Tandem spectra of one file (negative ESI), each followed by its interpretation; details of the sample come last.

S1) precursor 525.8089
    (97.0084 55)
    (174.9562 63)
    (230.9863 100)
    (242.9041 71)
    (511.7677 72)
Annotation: Reads as inorganic or metal-containing ion. Confidence 0.65. Eluted at 14.4 min. CE 30.

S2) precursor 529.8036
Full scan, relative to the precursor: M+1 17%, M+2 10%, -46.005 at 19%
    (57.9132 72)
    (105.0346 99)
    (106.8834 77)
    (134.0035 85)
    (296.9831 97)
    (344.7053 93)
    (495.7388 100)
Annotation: Reads as inorganic or metal-containing ion. Confidence 0.65. Eluted at 15.7 min. CE 30.

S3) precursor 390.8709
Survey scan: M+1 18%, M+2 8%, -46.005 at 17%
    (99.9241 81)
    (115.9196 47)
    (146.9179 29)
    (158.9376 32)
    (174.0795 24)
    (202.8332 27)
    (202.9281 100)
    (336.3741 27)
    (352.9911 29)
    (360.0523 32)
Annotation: Reads as inorganic or metal-containing ion. Confidence 0.65. Eluted at 15.8 min. CE 30.

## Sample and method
Source given for the study: Reticulitermes speratus
Mass spectrometer: Q Exactive
Run details: organism: Reticulitermes speratus; tissue: King food; isolate: KF_MT552
Accession: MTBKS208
